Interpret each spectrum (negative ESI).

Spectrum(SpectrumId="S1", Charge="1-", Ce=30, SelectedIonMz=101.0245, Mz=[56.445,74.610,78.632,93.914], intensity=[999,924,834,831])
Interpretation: Ion formula probably C4H5O3-. May be an in-source fragment. Much of the strong signal is not assigned to this ion. Eluted at 3.5 min.

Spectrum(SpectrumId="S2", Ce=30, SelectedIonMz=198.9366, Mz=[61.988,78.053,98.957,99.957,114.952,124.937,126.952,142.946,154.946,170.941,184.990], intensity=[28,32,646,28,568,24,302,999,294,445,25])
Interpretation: Likely inorganic or metal-containing ion. Eluted at 3.5 min.

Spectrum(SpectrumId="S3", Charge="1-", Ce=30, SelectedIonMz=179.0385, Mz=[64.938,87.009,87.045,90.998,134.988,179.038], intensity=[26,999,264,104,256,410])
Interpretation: Fragments: 87.045 C4H7O2-, 87.009 C3H3O3-. Ion formula probably C6H11O4S-. Eluted at 3.5 min.
Candidates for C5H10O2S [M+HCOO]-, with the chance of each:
  Ethyl 3-mercaptopropionate, CCOC(=O)CCS, p=29%
  Ethyl (methylthio)acetate, CCOC(=O)CSC, p=4%
  none of these, p=67%

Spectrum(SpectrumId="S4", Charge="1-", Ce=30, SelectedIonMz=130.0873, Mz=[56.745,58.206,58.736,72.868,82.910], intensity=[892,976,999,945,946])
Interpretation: Composition C6H12NO2-; not identified further. A better scan would help confirm this. Much of the strong signal is not assigned to this ion. Eluted at 3.8 min.

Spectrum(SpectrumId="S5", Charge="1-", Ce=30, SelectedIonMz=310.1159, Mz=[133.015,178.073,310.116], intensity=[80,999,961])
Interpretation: Tentatively N2,N2-Dimethylguanosine, CN(C)c1nc2c(ncn2C2OC(CO)C(O)C2O)c(=O)[nH]1 or a related isomer (C12H17N5O5, [M-H]-). Likely class: Purine nucleosides. Eluted at 3.8 min.
Candidates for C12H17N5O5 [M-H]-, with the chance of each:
  N2,N2-Dimethylguanosine, CN(C)c1nc2c(ncn2C2OC(CO)C(O)C2O)c(=O)[nH]1, p=29%
  none of these, p=71%

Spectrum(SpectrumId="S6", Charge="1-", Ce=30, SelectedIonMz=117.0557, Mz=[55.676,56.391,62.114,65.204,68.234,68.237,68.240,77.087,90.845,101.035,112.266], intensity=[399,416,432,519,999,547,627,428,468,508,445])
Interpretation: Composition C5H9O3-; not identified further. A better scan would help confirm this. Much of the strong signal is not assigned to this ion. The spectrum may be mixed. Eluted at 3.9 min.

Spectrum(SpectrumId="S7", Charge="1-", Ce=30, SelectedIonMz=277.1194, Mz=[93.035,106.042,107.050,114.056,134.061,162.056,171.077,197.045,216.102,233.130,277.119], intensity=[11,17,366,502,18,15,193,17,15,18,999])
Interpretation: Main product ions: 171.077 C7H11N2O3-, 114.056 C5H8NO2-, 107.050 C7H7O-. Likely tyrosyl-proline, NC(Cc1ccc(O)cc1)C(=O)N1CCCC1C(=O)O or a close isomer (C14H18N2O4, [M-H]-). Likely class: Carboxylic acids and derivatives. Eluted at 4.0 min.
Candidates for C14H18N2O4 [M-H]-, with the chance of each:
  tyrosyl-proline, NC(Cc1ccc(O)cc1)C(=O)N1CCCC1C(=O)O, p=89%
  none of these, p=11%

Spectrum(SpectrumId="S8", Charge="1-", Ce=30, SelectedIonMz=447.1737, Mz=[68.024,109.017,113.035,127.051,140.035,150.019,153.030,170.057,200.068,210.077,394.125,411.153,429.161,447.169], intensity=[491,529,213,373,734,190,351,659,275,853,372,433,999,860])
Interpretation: Neutral losses: 2 H2O to 411.153. Low-mass fragments fit 170.057 C6H8N3O3-, 153.030 C6H5N2O3-, 140.035 C6H6NO3-, 127.051 C5H7N2O2-, 113.035 C4H5N2O2-. Eluted at 4.0 min.

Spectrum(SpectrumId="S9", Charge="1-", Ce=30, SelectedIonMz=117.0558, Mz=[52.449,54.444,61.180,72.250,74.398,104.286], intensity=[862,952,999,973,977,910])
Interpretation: Composition C5H9O3-; not identified further. A better scan would help confirm this. Much of the strong signal is not assigned to this ion. Eluted at 4.1 min.

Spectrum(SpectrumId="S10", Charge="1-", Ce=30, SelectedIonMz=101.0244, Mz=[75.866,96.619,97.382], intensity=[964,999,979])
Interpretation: Ion formula probably C4H5O3-. A better scan would help confirm this. Much of the strong signal is not assigned to this ion. Eluted at 4.2 min.

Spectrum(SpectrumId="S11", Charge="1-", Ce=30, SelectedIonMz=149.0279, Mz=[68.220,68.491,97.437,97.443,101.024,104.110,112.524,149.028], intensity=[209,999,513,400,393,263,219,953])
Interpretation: Composition C5H9O3S-; not identified further. A better scan would help confirm this. Much of the strong signal is not assigned to this ion. Eluted at 4.2 min.

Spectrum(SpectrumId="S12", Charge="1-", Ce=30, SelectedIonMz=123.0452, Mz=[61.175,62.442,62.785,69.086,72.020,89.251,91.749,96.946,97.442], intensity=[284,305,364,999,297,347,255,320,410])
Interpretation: Composition C7H7O2-; not identified further. Much of the strong signal is not assigned to this ion. Eluted at 4.3 min.

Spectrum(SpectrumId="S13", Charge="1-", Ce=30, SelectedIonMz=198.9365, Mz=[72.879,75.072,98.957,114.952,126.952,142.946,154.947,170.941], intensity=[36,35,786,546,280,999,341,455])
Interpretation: Likely inorganic or metal-containing ion. Eluted at 4.3 min.

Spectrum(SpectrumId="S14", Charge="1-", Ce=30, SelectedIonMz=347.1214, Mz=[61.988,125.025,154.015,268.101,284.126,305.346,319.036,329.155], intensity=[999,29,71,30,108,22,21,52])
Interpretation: Formula candidates: C12H19N4O8-, score 0.89. Low-mass fragments fit 154.015 C6H4NO4-. Eluted at 4.4 min.

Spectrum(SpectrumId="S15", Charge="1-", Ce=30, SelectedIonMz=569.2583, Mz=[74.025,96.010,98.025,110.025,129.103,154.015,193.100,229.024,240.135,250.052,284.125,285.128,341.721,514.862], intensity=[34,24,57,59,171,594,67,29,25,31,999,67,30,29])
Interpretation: Possibly a dimer of the ion at 284.125. Low-mass fragments fit 154.015 C6H4NO4-, 129.103 C6H13N2O-, 110.025 C5H4NO2-, 98.025 C4H4NO2-. Eluted at 4.5 min.

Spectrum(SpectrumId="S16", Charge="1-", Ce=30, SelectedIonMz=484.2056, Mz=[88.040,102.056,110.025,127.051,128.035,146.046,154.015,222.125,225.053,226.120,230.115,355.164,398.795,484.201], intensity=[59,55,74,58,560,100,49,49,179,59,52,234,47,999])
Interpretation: Neutral losses: C5H7NO3 to 355.164. Low-mass fragments fit 146.046 C5H8NO4-, 128.035 C5H6NO3-, 127.051 C5H7N2O2-, 110.025 C5H4NO2-, 88.040 C3H6NO2-. Eluted at 4.5 min.

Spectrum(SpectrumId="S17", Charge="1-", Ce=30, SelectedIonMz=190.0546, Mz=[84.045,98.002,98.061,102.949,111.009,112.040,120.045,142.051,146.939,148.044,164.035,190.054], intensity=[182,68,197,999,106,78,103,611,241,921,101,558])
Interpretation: Fragment formulas: 148.044 C5H10NO2S-, 142.051 C6H8NO3-, 98.061 C5H8NO-. Composition C7H12NO3S-; not identified further. Likely class: Carboxylic acids and derivatives. Eluted at 4.6 min.

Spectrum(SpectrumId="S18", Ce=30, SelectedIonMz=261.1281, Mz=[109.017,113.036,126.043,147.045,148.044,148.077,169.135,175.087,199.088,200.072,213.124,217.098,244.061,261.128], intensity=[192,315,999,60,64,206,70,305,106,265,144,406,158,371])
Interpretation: Low-mass fragments fit 169.135 C9H17N2O-, 113.036 C4H5N2O2-. The spectrum may be mixed. Eluted at 4.6 min.

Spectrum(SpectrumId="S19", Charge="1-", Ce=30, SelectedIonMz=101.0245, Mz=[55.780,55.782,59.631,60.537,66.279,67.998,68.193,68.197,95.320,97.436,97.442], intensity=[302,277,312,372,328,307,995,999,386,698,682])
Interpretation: Ion formula probably C4H5O3-. A better scan would help confirm this. Much of the strong signal is not assigned to this ion. Eluted at 4.6 min.

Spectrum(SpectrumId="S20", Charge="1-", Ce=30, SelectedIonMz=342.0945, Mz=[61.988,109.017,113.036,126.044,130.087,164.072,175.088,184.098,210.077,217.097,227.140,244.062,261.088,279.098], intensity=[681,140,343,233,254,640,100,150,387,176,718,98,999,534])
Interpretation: Ion formula probably C13H16N3O8-. Another ion of the same compound would help confirm this. Eluted at 4.7 min.

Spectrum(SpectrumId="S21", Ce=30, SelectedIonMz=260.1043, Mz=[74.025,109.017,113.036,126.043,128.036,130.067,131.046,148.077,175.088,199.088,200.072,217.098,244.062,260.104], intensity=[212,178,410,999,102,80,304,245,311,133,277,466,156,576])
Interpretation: Tentatively Trp-gly, NC(Cc1c[nH]c2ccccc12)C(=O)NCC(=O)O or a related isomer (C13H15N3O3, [M-H]-). Likely class: Carboxylic acids and derivatives. Eluted at 4.7 min.
Candidates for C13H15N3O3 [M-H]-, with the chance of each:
  Trp-gly, NC(Cc1c[nH]c2ccccc12)C(=O)NCC(=O)O, p=36%
  Glycyl-tryptophan, NCC(=O)NC(Cc1c[nH]c2ccccc12)C(=O)O, p=17%
  none of these, p=47%

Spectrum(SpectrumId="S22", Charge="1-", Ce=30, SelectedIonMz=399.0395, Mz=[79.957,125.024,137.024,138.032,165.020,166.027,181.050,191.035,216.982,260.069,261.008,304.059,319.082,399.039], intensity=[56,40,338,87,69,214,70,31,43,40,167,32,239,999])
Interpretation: Peaks explained: 319.082 C16H15O7-, 261.008 C9H9O7S-, 181.050 C9H9O4-, 137.024 C7H5O3-. Tentatively COc1c(O)cc(C2Oc3cc(O)cc(O)c3CC2O)cc1OS(=O)(=O)O or a related isomer (C16H16O10S, [M-H]-). Likely class: Flavonoids. Eluted at 4.7 min.
Candidates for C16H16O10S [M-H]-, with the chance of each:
  COc1c(O)cc(C2Oc3cc(O)cc(O)c3CC2O)cc1OS(=O)(=O)O, p=18%
  none of these, p=82%

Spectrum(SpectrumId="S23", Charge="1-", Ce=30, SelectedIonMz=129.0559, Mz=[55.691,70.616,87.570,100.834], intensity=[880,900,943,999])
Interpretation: Composition C6H9O3-; not identified further. A better scan would help confirm this. Much of the strong signal is not assigned to this ion. Eluted at 4.7 min.

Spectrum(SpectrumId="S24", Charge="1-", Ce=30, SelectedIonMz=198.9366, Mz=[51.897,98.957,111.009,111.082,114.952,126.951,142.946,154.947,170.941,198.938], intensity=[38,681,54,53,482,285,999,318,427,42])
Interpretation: Likely inorganic or metal-containing ion. Eluted at 4.8 min.

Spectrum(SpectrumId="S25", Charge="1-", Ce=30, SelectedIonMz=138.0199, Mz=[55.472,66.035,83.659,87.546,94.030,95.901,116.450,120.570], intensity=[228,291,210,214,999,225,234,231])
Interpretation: Fragments: 94.030 C5H4NO-, 66.035 C4H4N-. C6H4NO3-; most likely C6H5NO3 as [M-H]-. No structure assigned. Eluted at 4.8 min.

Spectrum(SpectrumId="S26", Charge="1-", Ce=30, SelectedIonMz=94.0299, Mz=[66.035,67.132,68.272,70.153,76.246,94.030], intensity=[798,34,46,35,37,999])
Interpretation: C5H4NO-; most likely C5H5NO as [M-H]-. No structure assigned. A better scan would help confirm this. Eluted at 4.9 min.

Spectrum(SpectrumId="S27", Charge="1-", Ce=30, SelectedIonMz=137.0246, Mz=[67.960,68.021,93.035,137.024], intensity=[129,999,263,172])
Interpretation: C7H5O3-; most likely C7H6O3 as [M-H]-. No structure assigned. Much of the strong signal is not assigned to this ion. Eluted at 4.9 min.

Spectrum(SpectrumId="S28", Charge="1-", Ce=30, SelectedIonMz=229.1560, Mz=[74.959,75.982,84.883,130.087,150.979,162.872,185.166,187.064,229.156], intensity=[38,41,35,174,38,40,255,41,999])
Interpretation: Peaks explained: 185.166 C10H21N2O-, 130.087 C6H12NO2-. C11H21N2O3-; most likely C11H22N2O3 as [M-H]-. No structure assigned. Likely class: Carboxylic acids and derivatives. Eluted at 4.9 min.
Candidates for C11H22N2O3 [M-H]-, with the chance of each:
  Valylleucine, CC(C)CC(NC(=O)C(N)C(C)C)C(=O)O, p=44%
  2-(5-aminopentanoylamino)-4-methylpentanoic acid, CC(C)CC(NC(=O)CCCCN)C(=O)O, p=11%
  none of these, p=45%

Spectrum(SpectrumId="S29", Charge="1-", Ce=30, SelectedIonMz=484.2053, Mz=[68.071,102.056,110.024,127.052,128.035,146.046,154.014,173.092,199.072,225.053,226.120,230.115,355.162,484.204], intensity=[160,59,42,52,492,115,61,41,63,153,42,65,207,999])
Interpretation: Neutral losses: C5H7NO3 to 355.162. Low-mass fragments fit 146.046 C5H8NO4-, 128.035 C5H6NO3-, 127.052 C5H7N2O2-, 110.024 C5H4NO2-, 102.056 C4H8NO2-. Eluted at 4.9 min.

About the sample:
Instrument: Thermo Scientific Q Exactive Plus
